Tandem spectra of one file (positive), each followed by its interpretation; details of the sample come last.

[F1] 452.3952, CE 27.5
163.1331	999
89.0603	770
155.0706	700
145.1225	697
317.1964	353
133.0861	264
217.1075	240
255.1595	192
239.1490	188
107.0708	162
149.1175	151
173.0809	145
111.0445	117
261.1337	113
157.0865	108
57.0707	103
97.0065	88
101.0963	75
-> Ion C24H54NO6+, likely [M+NH4]+ of C24H50O6; structure open. (p = 0.77) The spectrum may be mixed. RT 0.7 min.
Structure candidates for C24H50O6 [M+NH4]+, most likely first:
  CCCCCCCCCCCCCCOCCOCCOCCOCCOCCO, p=19%
  CCCCCCCCCCOCCOCCOCCOCCOCCOCCCC, p=9%
  not listed, p=72%
Peak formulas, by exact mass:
  239.1490: C10H23O6+
  173.0809: C8H13O4+
  163.1331: C8H19O3+
  157.0865: C8H13O3+
  155.0706: C8H11O3+
  149.1175: C7H17O3+
  145.1225: C8H17O2+
  111.0445: C6H7O2+
  107.0708: C4H11O3+
  101.0963: C6H13O+
  57.0707: C4H9+

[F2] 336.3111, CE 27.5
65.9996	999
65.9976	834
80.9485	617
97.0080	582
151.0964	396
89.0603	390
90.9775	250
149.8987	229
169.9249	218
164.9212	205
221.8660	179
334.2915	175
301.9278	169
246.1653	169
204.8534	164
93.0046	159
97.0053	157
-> Ion formula C18H42NO4+; adduct and structure open. A better scan would help confirm this. Much of the strong signal is not assigned to this ion. The spectrum may be mixed. RT 0.7 min.

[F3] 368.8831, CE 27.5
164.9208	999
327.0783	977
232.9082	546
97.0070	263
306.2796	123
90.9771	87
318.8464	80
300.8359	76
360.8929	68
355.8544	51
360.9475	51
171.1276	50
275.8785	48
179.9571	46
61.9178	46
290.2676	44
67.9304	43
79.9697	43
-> Reads as inorganic or metal-containing ion. (p = 0.80) The spectrum may be mixed. RT 0.7 min.

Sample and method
Source: Homo sapiens
MS platform: Thermo Q Exactive Orbitrap
Strain: TERT-hWA
Method: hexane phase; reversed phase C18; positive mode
Treatment: adipogenic differentiation cocktail
Material: Adipocyte spheroids
Extract: hexane phase
Time: day 19
Project: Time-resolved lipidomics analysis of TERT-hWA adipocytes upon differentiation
